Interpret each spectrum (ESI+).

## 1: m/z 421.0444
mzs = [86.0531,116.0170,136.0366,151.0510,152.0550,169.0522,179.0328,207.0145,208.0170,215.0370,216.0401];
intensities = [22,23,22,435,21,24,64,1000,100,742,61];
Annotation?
Ranked ion formulas (unconfirmed): C16H13N4O8S+ (score 0.14, explains 97%). Retention time: 2.9 min.

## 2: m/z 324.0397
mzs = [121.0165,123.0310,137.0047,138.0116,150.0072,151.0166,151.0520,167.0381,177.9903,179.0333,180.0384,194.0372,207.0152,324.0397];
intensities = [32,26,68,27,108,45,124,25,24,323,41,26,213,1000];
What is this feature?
No confident match or formula. Retention time: 3.0 min.

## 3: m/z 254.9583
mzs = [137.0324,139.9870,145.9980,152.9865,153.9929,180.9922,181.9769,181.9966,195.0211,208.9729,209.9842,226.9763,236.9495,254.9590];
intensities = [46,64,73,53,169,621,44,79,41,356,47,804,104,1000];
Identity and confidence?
Likely inorganic or metal-containing ion. (p = 0.80). Retention time: 3.2 min.

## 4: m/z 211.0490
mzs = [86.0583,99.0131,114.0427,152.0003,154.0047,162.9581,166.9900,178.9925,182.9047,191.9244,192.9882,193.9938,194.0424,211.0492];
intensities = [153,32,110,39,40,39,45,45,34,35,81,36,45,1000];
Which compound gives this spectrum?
Unknown. Retention time: 3.4 min.

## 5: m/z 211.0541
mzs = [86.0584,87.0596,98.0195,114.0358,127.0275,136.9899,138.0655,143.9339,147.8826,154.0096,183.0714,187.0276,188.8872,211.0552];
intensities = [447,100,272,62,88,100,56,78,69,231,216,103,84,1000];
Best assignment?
Ranked ion formulas (unconfirmed): C9H11N2O2S+ (score 0.51, explains 41%). Top candidate: [M+H]+ of C9H10N2O2S. Under C9H11N2O2S+: assigned ions: 114.0358 C5H8NS+, 86.0584 C4H8NO+. Retention time: 3.8 min.

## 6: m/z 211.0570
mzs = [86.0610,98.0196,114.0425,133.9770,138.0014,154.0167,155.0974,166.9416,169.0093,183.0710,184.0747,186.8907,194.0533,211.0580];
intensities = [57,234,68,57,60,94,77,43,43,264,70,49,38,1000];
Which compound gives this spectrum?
Neutral losses: C3H6 to 169.0093. Retention time: 4.1 min.

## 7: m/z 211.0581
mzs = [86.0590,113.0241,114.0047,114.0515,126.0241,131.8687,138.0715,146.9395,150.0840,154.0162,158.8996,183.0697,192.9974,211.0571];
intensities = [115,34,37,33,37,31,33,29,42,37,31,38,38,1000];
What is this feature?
Fragments with one fitting formula: 113.0241 C5H5O3+. Retention time: 4.1 min.

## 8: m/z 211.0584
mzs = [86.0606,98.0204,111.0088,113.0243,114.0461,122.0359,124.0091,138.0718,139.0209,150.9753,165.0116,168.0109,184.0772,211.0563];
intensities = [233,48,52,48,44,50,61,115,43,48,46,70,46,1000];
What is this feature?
Fragments with one fitting formula: 113.0243 C5H5O3+. Retention time: 4.1 min.

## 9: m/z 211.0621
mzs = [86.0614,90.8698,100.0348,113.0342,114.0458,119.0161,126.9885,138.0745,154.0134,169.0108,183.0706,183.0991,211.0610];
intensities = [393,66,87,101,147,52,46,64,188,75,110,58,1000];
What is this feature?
Unassigned. Retention time: 4.4 min.

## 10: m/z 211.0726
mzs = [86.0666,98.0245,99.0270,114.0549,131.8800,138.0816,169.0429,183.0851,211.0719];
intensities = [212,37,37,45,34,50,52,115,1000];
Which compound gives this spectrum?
Fragments with one fitting formula: 114.0549 C5H8NO2+, 98.0245 C4H4NO2+. Retention time: 5.2 min.

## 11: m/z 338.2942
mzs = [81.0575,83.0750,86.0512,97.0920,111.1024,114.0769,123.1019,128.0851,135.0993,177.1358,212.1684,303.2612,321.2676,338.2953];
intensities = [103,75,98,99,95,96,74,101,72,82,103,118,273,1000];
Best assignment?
Neutral losses: NH3 to 321.2676. Retention time: 7.9 min.

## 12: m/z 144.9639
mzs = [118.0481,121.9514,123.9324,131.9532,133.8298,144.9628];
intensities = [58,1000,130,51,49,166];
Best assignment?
Likely inorganic or metal-containing ion. This scan alone may not settle the call. (p = 0.78). Retention time: 8.1 min.

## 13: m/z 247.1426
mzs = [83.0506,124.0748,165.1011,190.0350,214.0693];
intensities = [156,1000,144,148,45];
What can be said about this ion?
Possibly a dimer of the ion at 124.0748. Fragments with one fitting formula: 83.0506 C5H7O+. Ranked ion formulas (unconfirmed): C14H19N2O2+ (score 0.31, explains 75%). Retention time: 8.5 min.

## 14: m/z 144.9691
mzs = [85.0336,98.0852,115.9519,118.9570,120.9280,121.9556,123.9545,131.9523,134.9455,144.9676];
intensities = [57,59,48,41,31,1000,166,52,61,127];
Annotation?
Likely inorganic or metal-containing ion. (p = 0.80). Retention time: 8.6 min.

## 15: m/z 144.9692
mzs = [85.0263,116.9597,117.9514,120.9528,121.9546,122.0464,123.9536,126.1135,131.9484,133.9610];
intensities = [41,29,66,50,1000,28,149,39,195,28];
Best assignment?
Likely inorganic or metal-containing ion. (p = 0.80). Retention time: 8.7 min.

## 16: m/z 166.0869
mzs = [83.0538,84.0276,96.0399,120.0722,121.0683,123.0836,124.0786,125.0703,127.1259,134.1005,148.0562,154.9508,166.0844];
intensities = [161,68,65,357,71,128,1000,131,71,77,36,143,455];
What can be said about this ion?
Composition C9H12NO2+; not identified further. This scan alone may not settle the call. Much of the strong signal is not assigned to this ion. Retention time: 9.0 min.

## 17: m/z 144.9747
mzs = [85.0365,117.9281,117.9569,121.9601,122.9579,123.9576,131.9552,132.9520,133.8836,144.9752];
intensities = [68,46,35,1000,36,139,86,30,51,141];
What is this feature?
Likely inorganic or metal-containing ion. (p = 0.80). Retention time: 9.2 min.

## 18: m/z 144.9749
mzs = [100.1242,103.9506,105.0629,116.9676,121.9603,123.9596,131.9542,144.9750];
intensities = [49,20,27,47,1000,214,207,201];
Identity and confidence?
Likely inorganic or metal-containing ion. (p = 0.80). Retention time: 9.2 min.

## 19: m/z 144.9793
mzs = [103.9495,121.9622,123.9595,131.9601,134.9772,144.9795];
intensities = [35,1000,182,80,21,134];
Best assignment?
Likely inorganic or metal-containing ion. This scan alone may not settle the call. (p = 0.70). Retention time: 9.7 min.

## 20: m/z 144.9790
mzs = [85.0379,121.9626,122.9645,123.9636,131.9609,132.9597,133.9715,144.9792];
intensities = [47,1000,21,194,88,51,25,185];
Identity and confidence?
Likely inorganic or metal-containing ion. This scan alone may not settle the call. (p = 0.76). Retention time: 9.7 min.

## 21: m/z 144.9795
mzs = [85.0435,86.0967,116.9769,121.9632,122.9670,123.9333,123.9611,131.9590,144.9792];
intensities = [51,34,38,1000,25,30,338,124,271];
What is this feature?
Likely inorganic or metal-containing ion. This scan alone may not settle the call. (p = 0.76). Retention time: 9.7 min.

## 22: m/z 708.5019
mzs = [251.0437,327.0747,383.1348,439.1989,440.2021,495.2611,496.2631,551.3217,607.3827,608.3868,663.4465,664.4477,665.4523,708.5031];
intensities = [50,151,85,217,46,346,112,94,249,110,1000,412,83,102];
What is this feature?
Neutral losses: C2H7N to 663.4465. Ranked ion formulas (unconfirmed): C40H70NO9+ (score 0.16, explains 98%). Retention time: 9.8 min.

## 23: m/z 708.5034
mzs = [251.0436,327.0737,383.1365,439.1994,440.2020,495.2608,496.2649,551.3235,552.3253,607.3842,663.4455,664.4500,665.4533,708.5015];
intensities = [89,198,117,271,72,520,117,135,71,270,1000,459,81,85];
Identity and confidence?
Neutral losses: C2H7N to 663.4455. Ranked ion formulas (unconfirmed): C40H70NO9+ (score 0.19, explains 98%). Retention time: 9.9 min.

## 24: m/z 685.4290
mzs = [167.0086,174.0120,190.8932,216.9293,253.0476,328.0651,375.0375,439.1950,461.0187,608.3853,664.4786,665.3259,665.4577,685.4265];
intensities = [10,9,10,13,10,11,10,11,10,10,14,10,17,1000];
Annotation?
Ion formula probably C42H63NaO4P+. This ion alone may not settle the call. Retention time: 9.9 min.

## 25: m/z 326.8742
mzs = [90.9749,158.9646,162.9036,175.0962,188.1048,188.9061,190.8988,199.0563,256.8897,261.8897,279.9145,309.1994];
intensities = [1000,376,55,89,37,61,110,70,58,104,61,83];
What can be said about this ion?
Likely salt cluster ion: C2H6O6Cl2Na4K+. (p = 0.97). Retention time: 9.9 min.

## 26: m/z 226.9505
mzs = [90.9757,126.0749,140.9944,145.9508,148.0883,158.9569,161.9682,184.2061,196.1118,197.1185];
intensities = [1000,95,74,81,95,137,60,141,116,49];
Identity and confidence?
Likely salt cluster ion: C3HO4F3Na3+. This scan alone may not settle the call. (p = 0.95). Retention time: 9.9 min.

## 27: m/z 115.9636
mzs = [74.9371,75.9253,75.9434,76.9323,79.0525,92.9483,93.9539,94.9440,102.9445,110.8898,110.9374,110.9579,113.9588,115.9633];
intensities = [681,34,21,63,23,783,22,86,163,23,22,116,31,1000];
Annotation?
Likely inorganic or metal-containing ion. (p = 0.80). Retention time: 10.0 min.

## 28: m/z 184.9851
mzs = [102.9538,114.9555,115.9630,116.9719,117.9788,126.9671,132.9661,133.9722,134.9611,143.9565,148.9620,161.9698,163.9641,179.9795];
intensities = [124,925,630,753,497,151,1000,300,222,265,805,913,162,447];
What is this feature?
Likely inorganic or metal-containing ion. (p = 0.80). Retention time: 10.0 min.

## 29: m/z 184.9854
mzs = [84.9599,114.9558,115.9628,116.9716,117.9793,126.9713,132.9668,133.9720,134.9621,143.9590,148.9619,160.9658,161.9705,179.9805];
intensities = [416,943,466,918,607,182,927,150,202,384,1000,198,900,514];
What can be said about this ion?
Likely inorganic or metal-containing ion. (p = 0.80). Retention time: 10.0 min.

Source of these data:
Species named by the depositors: Escherichia coli
Mass spectrometer: maXis 4G
Preparation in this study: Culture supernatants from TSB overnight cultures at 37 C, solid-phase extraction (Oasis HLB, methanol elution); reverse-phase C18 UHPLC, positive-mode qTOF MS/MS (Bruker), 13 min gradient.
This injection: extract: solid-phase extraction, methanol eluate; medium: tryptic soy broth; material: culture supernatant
Dataset: AMG Bloom Attack
Keywords: bacteria, cultures, bloom
